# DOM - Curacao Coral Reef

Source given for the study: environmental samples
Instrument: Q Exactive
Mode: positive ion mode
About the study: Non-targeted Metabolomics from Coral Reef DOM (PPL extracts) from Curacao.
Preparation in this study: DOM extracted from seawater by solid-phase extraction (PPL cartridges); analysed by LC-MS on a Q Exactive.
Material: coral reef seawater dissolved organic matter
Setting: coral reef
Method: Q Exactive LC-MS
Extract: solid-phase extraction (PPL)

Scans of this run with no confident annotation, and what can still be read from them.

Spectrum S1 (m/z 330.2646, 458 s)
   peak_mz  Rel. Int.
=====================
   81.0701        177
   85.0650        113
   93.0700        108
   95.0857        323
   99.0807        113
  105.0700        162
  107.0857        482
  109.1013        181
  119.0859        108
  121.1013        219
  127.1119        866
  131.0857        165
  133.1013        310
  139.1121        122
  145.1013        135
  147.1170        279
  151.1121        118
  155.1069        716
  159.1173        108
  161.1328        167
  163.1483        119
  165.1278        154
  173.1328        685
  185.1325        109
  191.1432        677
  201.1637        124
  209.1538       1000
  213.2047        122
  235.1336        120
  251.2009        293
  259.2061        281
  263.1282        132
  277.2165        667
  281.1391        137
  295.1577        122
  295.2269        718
Likely formula C18H32O4 ([M+NH4]+, ion C18H36NO4+).
Peak formulas, by exact mass: m/z 81.0701 C6H9+; m/z 85.0650 C5H9O+; m/z 93.0700 C7H9+; m/z 95.0857 C7H11+; m/z 99.0807 C6H11O+; m/z 105.0700 C8H9+; m/z 107.0857 C8H11+; m/z 109.1013 C8H13+; m/z 119.0859 C9H11+; m/z 121.1013 C9H13+; m/z 127.1119 C8H15O+; m/z 131.0857 C10H11+ (loss of C8H25NO4); m/z 133.1013 C10H13+ (loss of C8H23NO4); m/z 139.1121 C9H15O+ (loss of C9H21NO3); m/z 145.1013 C11H13+ (loss of C7H23NO4); m/z 147.1170 C11H15+ (loss of C7H21NO4); m/z 151.1121 C10H15O+ (loss of C8H21NO3); m/z 155.1069 C9H15O2+ (loss of C9H21NO2); m/z 159.1173 C12H15+ (loss of C6H21NO4); m/z 161.1328 C12H17+ (loss of C6H19NO4); m/z 163.1483 C12H19+ (loss of C6H17NO4); m/z 165.1278 C11H17O+ (loss of C7H19NO3); m/z 173.1328 C13H17+ (loss of C5H19NO4); m/z 201.1637 C15H21+ (loss of C3H15NO4); m/z 251.2009 C16H27O2+ (loss of C2H9NO2); m/z 259.2061 C18H27O+ (loss of H9NO3); m/z 277.2165 C18H29O2+ (loss of 2 H2O + NH3); m/z 295.2269 C18H31O3+ (loss of H2O + NH3)

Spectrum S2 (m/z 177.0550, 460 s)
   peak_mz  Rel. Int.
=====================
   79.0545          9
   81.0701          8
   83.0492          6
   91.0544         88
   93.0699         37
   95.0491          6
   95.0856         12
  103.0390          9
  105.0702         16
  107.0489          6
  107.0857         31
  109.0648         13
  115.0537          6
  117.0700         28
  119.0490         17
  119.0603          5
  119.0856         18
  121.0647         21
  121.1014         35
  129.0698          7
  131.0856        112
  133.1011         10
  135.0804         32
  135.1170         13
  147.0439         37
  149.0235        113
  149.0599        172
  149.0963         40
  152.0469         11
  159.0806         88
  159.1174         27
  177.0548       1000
Tentative composition C10H9O3+. This spectrum alone may not be enough to confirm it.
Peak formulas, by exact mass: m/z 79.0545 C6H7+ (loss of C4H2O3); m/z 91.0544 C7H7+ (loss of C3H2O3); m/z 93.0699 C7H9+ (loss of C3O3); m/z 105.0702 C8H9+ (loss of C2O3); m/z 119.0490 C8H7O+ (loss of C2H2O2); m/z 121.0647 C8H9O+ (loss of C2O2); m/z 147.0439 C9H7O2+ (loss of CH2O); m/z 149.0235 C8H5O3+ (loss of C2H4); m/z 149.0599 C9H9O2+ (loss of CO); m/z 177.0548 C10H9O3+ precursor

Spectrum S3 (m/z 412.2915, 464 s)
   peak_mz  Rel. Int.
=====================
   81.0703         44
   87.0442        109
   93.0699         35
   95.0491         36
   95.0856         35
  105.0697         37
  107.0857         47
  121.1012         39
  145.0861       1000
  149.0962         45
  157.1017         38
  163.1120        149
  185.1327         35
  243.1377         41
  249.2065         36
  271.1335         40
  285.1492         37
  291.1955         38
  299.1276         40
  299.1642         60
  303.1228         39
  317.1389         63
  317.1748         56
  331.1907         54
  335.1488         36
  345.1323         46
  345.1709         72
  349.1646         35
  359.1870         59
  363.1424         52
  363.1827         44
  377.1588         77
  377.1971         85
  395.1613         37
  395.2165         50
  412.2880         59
Tentative composition C19H42NO8+. This spectrum alone may not be enough to confirm it.
Peak formulas, by exact mass: m/z 81.0703 C6H9+; m/z 87.0442 C4H7O2+; m/z 107.0857 C8H11+; m/z 145.0861 C7H13O3+; m/z 149.0962 C10H13O+; m/z 163.1120 C11H15O+; m/z 412.2880 C19H42NO8+ precursor

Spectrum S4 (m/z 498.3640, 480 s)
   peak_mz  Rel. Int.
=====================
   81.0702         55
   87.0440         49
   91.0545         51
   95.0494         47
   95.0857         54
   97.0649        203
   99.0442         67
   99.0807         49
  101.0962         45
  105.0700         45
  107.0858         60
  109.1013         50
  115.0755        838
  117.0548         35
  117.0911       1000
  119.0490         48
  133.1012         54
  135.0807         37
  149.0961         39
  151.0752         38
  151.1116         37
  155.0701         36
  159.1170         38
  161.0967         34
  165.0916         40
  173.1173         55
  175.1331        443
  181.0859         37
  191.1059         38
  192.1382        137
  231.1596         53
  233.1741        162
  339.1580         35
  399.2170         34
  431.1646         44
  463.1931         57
Likely formula C24H48O9 ([M+NH4]+, ion C24H52NO9+).
Peak formulas, by exact mass: m/z 81.0702 C6H9+; m/z 87.0440 C4H7O2+; m/z 91.0545 C7H7+; m/z 95.0494 C6H7O+; m/z 95.0857 C7H11+; m/z 97.0649 C6H9O+; m/z 99.0442 C5H7O2+; m/z 99.0807 C6H11O+; m/z 101.0962 C6H13O+; m/z 105.0700 C8H9+; m/z 107.0858 C8H11+; m/z 109.1013 C8H13+; m/z 115.0755 C6H11O2+; m/z 117.0911 C6H13O2+; m/z 119.0490 C8H7O+; m/z 133.1012 C10H13+; m/z 173.1173 C9H17O3+; m/z 175.1331 C9H19O3+; m/z 192.1382 C12H18NO+; m/z 231.1596 C12H23O4+; m/z 233.1741 C12H25O4+

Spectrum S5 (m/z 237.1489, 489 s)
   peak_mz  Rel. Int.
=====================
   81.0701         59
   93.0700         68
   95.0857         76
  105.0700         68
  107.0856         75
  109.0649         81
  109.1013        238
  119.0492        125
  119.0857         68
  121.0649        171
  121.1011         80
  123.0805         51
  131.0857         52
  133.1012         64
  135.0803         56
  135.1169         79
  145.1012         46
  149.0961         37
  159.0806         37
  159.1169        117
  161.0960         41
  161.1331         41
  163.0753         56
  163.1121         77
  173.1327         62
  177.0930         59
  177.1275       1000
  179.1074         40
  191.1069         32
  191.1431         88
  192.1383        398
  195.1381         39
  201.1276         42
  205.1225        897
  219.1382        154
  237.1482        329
Likely formula C14H20O3 ([M+H]+, ion C14H21O3+).
Peak formulas, by exact mass: m/z 81.0701 C6H9+ (loss of C8H12O3); m/z 93.0700 C7H9+ (loss of C7H12O3); m/z 95.0857 C7H11+ (loss of C7H10O3); m/z 105.0700 C8H9+ (loss of C6H12O3); m/z 107.0856 C8H11+ (loss of C6H10O3); m/z 109.0649 C7H9O+ (loss of C7H12O2); m/z 109.1013 C8H13+ (loss of C6H8O3); m/z 119.0492 C8H7O+ (loss of C6H14O2); m/z 119.0857 C9H11+ (loss of C5H10O3); m/z 121.0649 C8H9O+ (loss of C6H12O2); m/z 121.1011 C9H13+ (loss of C5H8O3); m/z 123.0805 C8H11O+ (loss of C6H10O2); m/z 131.0857 C10H11+ (loss of C4H10O3); m/z 133.1012 C10H13+ (loss of C4H8O3); m/z 135.0803 C9H11O+ (loss of C5H10O2); m/z 135.1169 C10H15+ (loss of C4H6O3); m/z 145.1012 C11H13+ (loss of C3H8O3); m/z 159.1169 C12H15+ (loss of C2H6O3); m/z 161.0960 C11H13O+ (loss of C3H8O2); m/z 161.1331 C12H17+ (loss of C2H4O3); m/z 163.0753 C10H11O2+ (loss of C4H10O); m/z 163.1121 C11H15O+ (loss of C3H6O2); m/z 173.1327 C13H17+ (loss of CH2O2 + H2O); m/z 177.1275 C12H17O+ (loss of C2H4O2); m/z 179.1074 C11H15O2+ (loss of C3H6O); m/z 191.1431 C13H19O+ (loss of CH2O2); m/z 201.1276 C14H17O+ (loss of 2 H2O); m/z 205.1225 C13H17O2+ (loss of CH4O); m/z 219.1382 C14H19O2+ (loss of H2O); m/z 237.1482 C14H21O3+ precursor

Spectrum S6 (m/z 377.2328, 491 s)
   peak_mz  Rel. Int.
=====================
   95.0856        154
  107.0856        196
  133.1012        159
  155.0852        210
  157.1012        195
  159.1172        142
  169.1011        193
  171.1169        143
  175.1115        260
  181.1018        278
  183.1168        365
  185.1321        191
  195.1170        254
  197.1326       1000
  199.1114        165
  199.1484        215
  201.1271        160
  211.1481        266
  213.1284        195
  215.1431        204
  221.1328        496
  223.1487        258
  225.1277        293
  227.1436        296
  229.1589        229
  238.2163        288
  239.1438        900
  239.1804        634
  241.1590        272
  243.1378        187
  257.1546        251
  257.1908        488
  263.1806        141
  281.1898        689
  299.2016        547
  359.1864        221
Likely formula C22H32O5 ([M+H]+, ion C22H33O5+).
Peak formulas, by exact mass: m/z 95.0856 C7H11+; m/z 107.0856 C8H11+; m/z 133.1012 C10H13+; m/z 155.0852 C12H11+; m/z 157.1012 C12H13+; m/z 159.1172 C12H15+; m/z 169.1011 C13H13+; m/z 171.1169 C13H15+; m/z 175.1115 C12H15O+; m/z 181.1018 C14H13+ (loss of C8H20O5); m/z 183.1168 C14H15+ (loss of C8H18O5); m/z 185.1321 C14H17+ (loss of C8H16O5); m/z 195.1170 C15H15+ (loss of C7H18O5); m/z 197.1326 C15H17+ (loss of C7H16O5); m/z 199.1114 C14H15O+ (loss of C8H18O4); m/z 199.1484 C15H19+ (loss of C7H14O5); m/z 201.1271 C14H17O+ (loss of C8H16O4); m/z 211.1481 C16H19+ (loss of C6H14O5); m/z 213.1284 C15H17O+ (loss of C7H16O4); m/z 215.1431 C15H19O+ (loss of C7H14O4); m/z 227.1436 C16H19O+ (loss of C6H14O4); m/z 229.1589 C16H21O+ (loss of C6H12O4); m/z 239.1804 C18H23+ (loss of C4H10O5); m/z 241.1590 C17H21O+ (loss of C5H12O4); m/z 243.1378 C16H19O2+ (loss of C6H14O3); m/z 257.1546 C17H21O2+ (loss of C5H12O3); m/z 257.1908 C18H25O+ (loss of C4H8O4); m/z 263.1806 C20H23+ (loss of C2H10O5); m/z 281.1898 C20H25O+ (loss of C2H8O4); m/z 299.2016 C20H27O2+ (loss of C2H6O3)

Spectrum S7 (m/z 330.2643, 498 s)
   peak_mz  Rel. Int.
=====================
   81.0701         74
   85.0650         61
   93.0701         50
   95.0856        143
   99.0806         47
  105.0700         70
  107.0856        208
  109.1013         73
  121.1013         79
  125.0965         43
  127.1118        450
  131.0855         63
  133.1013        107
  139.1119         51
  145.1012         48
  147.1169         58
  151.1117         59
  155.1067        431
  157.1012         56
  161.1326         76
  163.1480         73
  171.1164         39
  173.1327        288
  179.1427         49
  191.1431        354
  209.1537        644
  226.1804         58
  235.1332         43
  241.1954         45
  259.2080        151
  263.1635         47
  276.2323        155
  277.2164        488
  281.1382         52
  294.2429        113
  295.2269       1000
Likely formula C18H32O4 ([M+NH4]+, ion C18H36NO4+).
Peak formulas, by exact mass: m/z 81.0701 C6H9+; m/z 85.0650 C5H9O+; m/z 93.0701 C7H9+; m/z 95.0856 C7H11+; m/z 99.0806 C6H11O+; m/z 105.0700 C8H9+; m/z 107.0856 C8H11+; m/z 109.1013 C8H13+; m/z 121.1013 C9H13+; m/z 125.0965 C8H13O+; m/z 127.1118 C8H15O+; m/z 131.0855 C10H11+ (loss of C8H25NO4); m/z 133.1013 C10H13+ (loss of C8H23NO4); m/z 139.1119 C9H15O+ (loss of C9H21NO3); m/z 145.1012 C11H13+ (loss of C7H23NO4); m/z 147.1169 C11H15+ (loss of C7H21NO4); m/z 151.1117 C10H15O+ (loss of C8H21NO3); m/z 155.1067 C9H15O2+ (loss of C9H21NO2); m/z 157.1012 C12H13+ (loss of C6H23NO4); m/z 161.1326 C12H17+ (loss of C6H19NO4); m/z 163.1480 C12H19+ (loss of C6H17NO4); m/z 173.1327 C13H17+ (loss of C5H19NO4); m/z 179.1427 C12H19O+ (loss of C6H17NO3); m/z 226.1804 C13H24NO2+ (loss of C5H12O2); m/z 241.1954 C18H25+ (loss of H11NO4); m/z 276.2323 C18H30NO+ (loss of 3 H2O); m/z 277.2164 C18H29O2+ (loss of 2 H2O + NH3); m/z 294.2429 C18H32NO2+ (loss of 2 H2O); m/z 295.2269 C18H31O3+ (loss of H2O + NH3)

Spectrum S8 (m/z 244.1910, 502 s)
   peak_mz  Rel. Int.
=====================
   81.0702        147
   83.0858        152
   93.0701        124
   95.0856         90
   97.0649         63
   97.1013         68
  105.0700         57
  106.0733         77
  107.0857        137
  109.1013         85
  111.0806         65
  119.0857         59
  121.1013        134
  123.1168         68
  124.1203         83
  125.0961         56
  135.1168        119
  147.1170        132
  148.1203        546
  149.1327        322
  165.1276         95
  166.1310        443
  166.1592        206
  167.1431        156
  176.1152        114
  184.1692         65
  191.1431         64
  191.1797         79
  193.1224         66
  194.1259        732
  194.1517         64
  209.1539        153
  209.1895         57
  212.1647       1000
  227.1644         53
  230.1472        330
Tentative composition C13H26NO3+.
Peak formulas, by exact mass: m/z 81.0702 C6H9+ (loss of C7H17NO3); m/z 83.0858 C6H11+ (loss of C7H15NO3); m/z 93.0701 C7H9+ (loss of C6H17NO3); m/z 95.0856 C7H11+ (loss of C6H15NO3); m/z 97.0649 C6H9O+ (loss of C7H17NO2); m/z 97.1013 C7H13+ (loss of C6H13NO3); m/z 105.0700 C8H9+ (loss of C5H17NO3); m/z 107.0857 C8H11+ (loss of C5H15NO3); m/z 109.1013 C8H13+ (loss of C5H13NO3); m/z 111.0806 C7H11O+ (loss of C6H15NO2); m/z 119.0857 C9H11+ (loss of C4H15NO3); m/z 121.1013 C9H13+ (loss of C4H13NO3); m/z 123.1168 C9H15+ (loss of C4H11NO3); m/z 125.0961 C8H13O+ (loss of C5H13NO2); m/z 135.1168 C10H15+ (loss of C3H11NO3); m/z 147.1170 C11H15+ (loss of C2H11NO3); m/z 149.1327 C11H17+ (loss of C2H9NO3); m/z 165.1276 C11H17O+ (loss of C2H9NO2); m/z 166.1592 C11H20N+ (loss of C2H6O3); m/z 167.1431 C11H19O+ (loss of C2H7NO2); m/z 184.1692 C11H22NO+ (loss of C2H4O2); m/z 191.1431 C13H19O+ (loss of 2 H2O + NH3); m/z 209.1539 C13H21O2+ (loss of H2O + NH3); m/z 212.1647 C12H22NO2+ (loss of CH4O); m/z 227.1644 C13H23O3+ (loss of NH3)

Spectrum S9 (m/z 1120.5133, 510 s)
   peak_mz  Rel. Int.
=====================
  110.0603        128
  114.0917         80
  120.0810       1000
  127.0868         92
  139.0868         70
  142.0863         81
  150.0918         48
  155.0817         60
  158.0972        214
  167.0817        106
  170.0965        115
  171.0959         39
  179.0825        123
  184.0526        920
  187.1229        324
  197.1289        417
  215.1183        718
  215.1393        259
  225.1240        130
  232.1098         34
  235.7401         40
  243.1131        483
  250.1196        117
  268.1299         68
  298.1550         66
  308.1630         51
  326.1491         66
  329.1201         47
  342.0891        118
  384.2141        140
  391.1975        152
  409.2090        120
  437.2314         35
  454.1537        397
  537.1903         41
Fragments with one fitting formula: 170.0965 C12H12N+, 167.0817 C8H11N2O2+, 155.0817 C7H11N2O2+, 142.0863 C7H12NO2+, 139.0868 C7H11N2O+, 127.0868 C6H11N2O+, 120.0810 C8H10N+, 114.0917 C6H12NO+, 110.0603 C6H8NO+.

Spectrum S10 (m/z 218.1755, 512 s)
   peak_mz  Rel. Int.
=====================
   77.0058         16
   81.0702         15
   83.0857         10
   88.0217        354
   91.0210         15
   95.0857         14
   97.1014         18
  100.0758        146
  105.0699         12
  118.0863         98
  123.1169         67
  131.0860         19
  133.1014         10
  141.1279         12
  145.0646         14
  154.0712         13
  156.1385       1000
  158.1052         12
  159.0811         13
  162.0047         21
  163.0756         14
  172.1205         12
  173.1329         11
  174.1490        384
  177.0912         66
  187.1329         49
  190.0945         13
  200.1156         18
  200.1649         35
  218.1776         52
Likely formula C11H23NO3 ([M+H]+, ion C11H24NO3+).
Peak formulas, by exact mass: m/z 100.0758 C5H10NO+ (loss of C6H14O2); m/z 118.0863 C5H12NO2+ (loss of C6H12O); m/z 123.1169 C9H15+ (loss of C2H9NO3); m/z 156.1385 C9H18NO+ (loss of C2H6O2); m/z 174.1490 C9H20NO2+ (loss of C2H4O); m/z 187.1329 C10H19O3+ (loss of CH5N); m/z 218.1776 C11H24NO3+ precursor

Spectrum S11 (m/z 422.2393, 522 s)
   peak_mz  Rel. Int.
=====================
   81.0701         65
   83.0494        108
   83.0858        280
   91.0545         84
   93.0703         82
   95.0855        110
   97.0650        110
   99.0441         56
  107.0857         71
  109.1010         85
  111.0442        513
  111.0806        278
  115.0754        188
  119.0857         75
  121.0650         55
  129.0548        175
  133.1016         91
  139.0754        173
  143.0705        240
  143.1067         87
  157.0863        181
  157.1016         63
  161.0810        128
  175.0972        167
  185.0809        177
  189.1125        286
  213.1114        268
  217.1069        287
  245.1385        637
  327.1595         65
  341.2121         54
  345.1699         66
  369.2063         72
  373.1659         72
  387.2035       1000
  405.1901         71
Likely formula C19H32O9 ([M+NH4]+, ion C19H36NO9+).
Peak formulas, by exact mass: m/z 81.0701 C6H9+; m/z 83.0494 C5H7O+; m/z 83.0858 C6H11+; m/z 91.0545 C7H7+; m/z 93.0703 C7H9+; m/z 95.0855 C7H11+; m/z 97.0650 C6H9O+; m/z 99.0441 C5H7O2+; m/z 107.0857 C8H11+; m/z 109.1010 C8H13+; m/z 111.0442 C6H7O2+; m/z 111.0806 C7H11O+; m/z 115.0754 C6H11O2+; m/z 119.0857 C9H11+; m/z 121.0650 C8H9O+; m/z 129.0548 C6H9O3+; m/z 133.1016 C10H13+; m/z 139.0754 C8H11O2+; m/z 143.0705 C7H11O3+; m/z 143.1067 C8H15O2+; m/z 157.0863 C8H13O3+; m/z 157.1016 C12H13+; m/z 161.0810 C7H13O4+; m/z 175.0972 C8H15O4+; m/z 185.0809 C9H13O4+; m/z 189.1125 C9H17O4+; m/z 213.1114 C11H17O4+; m/z 217.1069 C10H17O5+; m/z 245.1385 C12H21O5+ (loss of C7H15NO4)

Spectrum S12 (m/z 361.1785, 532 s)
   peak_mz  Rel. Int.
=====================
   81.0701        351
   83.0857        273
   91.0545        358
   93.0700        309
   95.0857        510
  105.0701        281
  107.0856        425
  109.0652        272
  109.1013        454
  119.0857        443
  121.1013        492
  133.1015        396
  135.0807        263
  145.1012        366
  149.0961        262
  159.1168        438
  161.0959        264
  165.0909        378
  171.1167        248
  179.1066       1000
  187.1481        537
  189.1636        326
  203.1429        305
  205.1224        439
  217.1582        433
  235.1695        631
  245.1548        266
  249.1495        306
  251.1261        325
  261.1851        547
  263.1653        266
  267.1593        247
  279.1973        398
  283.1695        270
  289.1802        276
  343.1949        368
Ranked ion formulas (unconfirmed): C17H30O6P+, score 0.60. The first would be C17H29O6P as [M+H]+. Under C17H30O6P+: main product ions: 263.1653 C16H23O3+, 261.1851 C17H25O2+, 249.1495 C15H21O3+, 245.1548 C16H21O2+, 235.1695 C15H23O2+, 217.1582 C15H21O+, 205.1224 C13H17O2+, 203.1429 C14H19O+, 189.1636 C14H21+, 187.1481 C14H19+, 179.1066 C11H15O2+, 171.1167 C13H15+, 165.0909 C10H13O2+, 161.0959 C11H13O+, 159.1168 C12H15+, 149.0961 C10H13O+, 145.1012 C11H13+, 135.0807 C9H11O+, 133.1015 C10H13+, 121.1013 C9H13+, 119.0857 C9H11+, 109.1013 C8H13+, 109.0652 C7H9O+, 107.0856 C8H11+, 105.0701 C8H9+, 95.0857 C7H11+, 93.0700 C7H9+, 91.0545 C7H7+, 83.0857 C6H11+, 81.0701 C6H9+.

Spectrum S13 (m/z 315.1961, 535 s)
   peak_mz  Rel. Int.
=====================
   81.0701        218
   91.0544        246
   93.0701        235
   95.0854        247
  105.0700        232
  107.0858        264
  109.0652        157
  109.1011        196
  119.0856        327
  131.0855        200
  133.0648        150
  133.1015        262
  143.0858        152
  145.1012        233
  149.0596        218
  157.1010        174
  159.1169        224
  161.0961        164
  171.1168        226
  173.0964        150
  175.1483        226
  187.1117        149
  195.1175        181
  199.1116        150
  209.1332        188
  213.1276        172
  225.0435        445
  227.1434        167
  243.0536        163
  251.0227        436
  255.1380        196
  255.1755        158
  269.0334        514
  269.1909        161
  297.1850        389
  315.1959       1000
Ion formula C20H27O3+; adduct and structure open.
Ranked candidates for C20H26O3 [M+H]+: 0.12 4-Oxoretinoic acid, CC(C=CC1=C(C)C(=O)CCC1(C)C)=CC=CC(C)=CC(=O)O; 0.88 none of these
Peak formulas, by exact mass: m/z 81.0701 C6H9+; m/z 91.0544 C7H7+; m/z 93.0701 C7H9+; m/z 95.0854 C7H11+; m/z 105.0700 C8H9+; m/z 107.0858 C8H11+; m/z 109.0652 C7H9O+; m/z 109.1011 C8H13+; m/z 119.0856 C9H11+ (loss of C11H16O3); m/z 131.0855 C10H11+ (loss of C10H16O3); m/z 133.0648 C9H9O+ (loss of C11H18O2); m/z 133.1015 C10H13+ (loss of C10H14O3); m/z 143.0858 C11H11+ (loss of C9H16O3); m/z 145.1012 C11H13+ (loss of C9H14O3); m/z 149.0596 C9H9O2+ (loss of C11H18O); m/z 157.1010 C12H13+ (loss of C8H14O3); m/z 159.1169 C12H15+ (loss of C8H12O3); m/z 161.0961 C11H13O+ (loss of C9H14O2); m/z 171.1168 C13H15+ (loss of C7H12O3); m/z 173.0964 C12H13O+ (loss of C8H14O2); m/z 175.1483 C13H19+ (loss of C7H8O3); m/z 187.1117 C13H15O+ (loss of C7H12O2); m/z 195.1175 C15H15+ (loss of C5H12O3); m/z 199.1116 C14H15O+ (loss of C6H12O2); m/z 209.1332 C16H17+ (loss of C4H10O3); m/z 213.1276 C15H17O+ (loss of C5H10O2); m/z 227.1434 C16H19O+ (loss of C4H8O2); m/z 255.1380 C17H19O2+ (loss of C3H8O); m/z 255.1755 C18H23O+ (loss of C2H4O2); m/z 269.1909 C19H25O+ (loss of CH2O2); m/z 297.1850 C20H25O2+ (loss of H2O); m/z 315.1959 C20H27O3+ precursor

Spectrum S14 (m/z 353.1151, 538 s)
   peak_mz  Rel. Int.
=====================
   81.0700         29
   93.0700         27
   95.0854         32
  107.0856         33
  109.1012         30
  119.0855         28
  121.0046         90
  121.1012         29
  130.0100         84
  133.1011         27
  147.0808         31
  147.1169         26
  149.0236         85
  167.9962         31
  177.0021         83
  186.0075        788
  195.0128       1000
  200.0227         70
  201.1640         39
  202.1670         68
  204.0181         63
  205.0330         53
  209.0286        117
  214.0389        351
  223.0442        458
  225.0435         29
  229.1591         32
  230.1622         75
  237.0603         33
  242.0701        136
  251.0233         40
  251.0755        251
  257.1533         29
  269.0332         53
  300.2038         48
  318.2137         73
Probably not a sample metabolite as such: calcium adduct ion, CaC15H23NO6+.

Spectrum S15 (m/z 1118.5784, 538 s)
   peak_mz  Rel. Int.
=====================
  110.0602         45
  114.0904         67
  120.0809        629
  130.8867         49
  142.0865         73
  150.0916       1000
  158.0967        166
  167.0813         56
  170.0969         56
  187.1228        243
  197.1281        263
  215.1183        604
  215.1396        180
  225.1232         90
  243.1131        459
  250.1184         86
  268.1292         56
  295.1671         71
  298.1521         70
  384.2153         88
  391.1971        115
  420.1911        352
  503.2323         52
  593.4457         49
Fragments with one fitting formula: 170.0969 C12H12N+, 167.0813 C8H11N2O2+, 158.0967 C11H12N+, 150.0916 C9H12NO+, 142.0865 C7H12NO2+, 120.0809 C8H10N+.

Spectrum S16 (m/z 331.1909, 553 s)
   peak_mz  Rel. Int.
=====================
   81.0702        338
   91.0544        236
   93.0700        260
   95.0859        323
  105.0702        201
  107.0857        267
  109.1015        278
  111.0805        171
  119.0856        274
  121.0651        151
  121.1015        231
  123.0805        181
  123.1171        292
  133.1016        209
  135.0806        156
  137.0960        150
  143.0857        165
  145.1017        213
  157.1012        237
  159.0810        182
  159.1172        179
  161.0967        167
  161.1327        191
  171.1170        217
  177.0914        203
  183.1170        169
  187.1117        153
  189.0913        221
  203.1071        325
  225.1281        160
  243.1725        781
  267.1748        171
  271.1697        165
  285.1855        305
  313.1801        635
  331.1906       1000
Ion formula C20H27O4+; adduct and structure open.
Peak formulas, by exact mass: m/z 81.0702 C6H9+; m/z 91.0544 C7H7+; m/z 93.0700 C7H9+; m/z 95.0859 C7H11+; m/z 105.0702 C8H9+; m/z 107.0857 C8H11+; m/z 109.1015 C8H13+; m/z 111.0805 C7H11O+; m/z 119.0856 C9H11+; m/z 121.0651 C8H9O+; m/z 121.1015 C9H13+; m/z 123.0805 C8H11O+; m/z 123.1171 C9H15+; m/z 133.1016 C10H13+ (loss of C10H14O4); m/z 135.0806 C9H11O+ (loss of C11H16O3); m/z 137.0960 C9H13O+ (loss of C11H14O3); m/z 143.0857 C11H11+ (loss of C9H16O4); m/z 145.1017 C11H13+ (loss of C9H14O4); m/z 157.1012 C12H13+ (loss of C8H14O4); m/z 159.0810 C11H11O+ (loss of C9H16O3); m/z 159.1172 C12H15+ (loss of C8H12O4); m/z 161.0967 C11H13O+ (loss of C9H14O3); m/z 161.1327 C12H17+ (loss of C8H10O4); m/z 171.1170 C13H15+ (loss of C7H12O4); m/z 177.0914 C11H13O2+ (loss of C9H14O2); m/z 183.1170 C14H15+ (loss of C6H12O4); m/z 187.1117 C13H15O+ (loss of C7H12O3); m/z 189.0913 C12H13O2+ (loss of C8H14O2); m/z 203.1071 C13H15O2+ (loss of C7H12O2); m/z 225.1281 C16H17O+ (loss of C4H10O3); m/z 267.1748 C19H23O+ (loss of CH2O2 + H2O); m/z 271.1697 C18H23O2+ (loss of C2H4O2); m/z 285.1855 C19H25O2+ (loss of CH2O2); m/z 313.1801 C20H25O3+ (loss of H2O); m/z 331.1906 C20H27O4+ precursor
